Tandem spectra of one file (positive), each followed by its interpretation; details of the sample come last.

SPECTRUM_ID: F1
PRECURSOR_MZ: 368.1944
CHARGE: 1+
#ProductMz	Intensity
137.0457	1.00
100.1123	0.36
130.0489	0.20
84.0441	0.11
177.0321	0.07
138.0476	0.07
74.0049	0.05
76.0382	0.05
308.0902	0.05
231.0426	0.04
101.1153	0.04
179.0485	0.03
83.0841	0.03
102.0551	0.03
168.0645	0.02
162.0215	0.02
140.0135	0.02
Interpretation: By mass alone: 130.0489 C5H8NO3+, 100.1123 C6H14N+, 84.0441 C4H6NO+. Retention time: 4.5 min.

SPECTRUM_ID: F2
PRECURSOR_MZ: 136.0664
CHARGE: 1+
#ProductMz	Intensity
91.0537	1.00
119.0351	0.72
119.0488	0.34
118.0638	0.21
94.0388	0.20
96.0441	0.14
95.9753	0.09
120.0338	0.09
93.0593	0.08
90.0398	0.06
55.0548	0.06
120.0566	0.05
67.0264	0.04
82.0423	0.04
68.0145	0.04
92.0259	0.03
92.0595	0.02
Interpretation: No annotation. Retention time: 4.1 min.

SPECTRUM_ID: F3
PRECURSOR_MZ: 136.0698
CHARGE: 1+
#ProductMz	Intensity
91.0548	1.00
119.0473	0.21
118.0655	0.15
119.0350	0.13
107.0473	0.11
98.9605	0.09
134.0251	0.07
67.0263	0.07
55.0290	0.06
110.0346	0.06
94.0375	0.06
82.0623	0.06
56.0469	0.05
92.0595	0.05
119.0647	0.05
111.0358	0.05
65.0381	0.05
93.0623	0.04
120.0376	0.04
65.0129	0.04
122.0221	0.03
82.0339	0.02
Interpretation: Not annotated. Retention time: 4.1 min.

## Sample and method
Organism: Homo sapiens
Instrument: 6545 Q-TOF LC/MS
Sample: strain: A549; material: lung cancer cell lysate
Project: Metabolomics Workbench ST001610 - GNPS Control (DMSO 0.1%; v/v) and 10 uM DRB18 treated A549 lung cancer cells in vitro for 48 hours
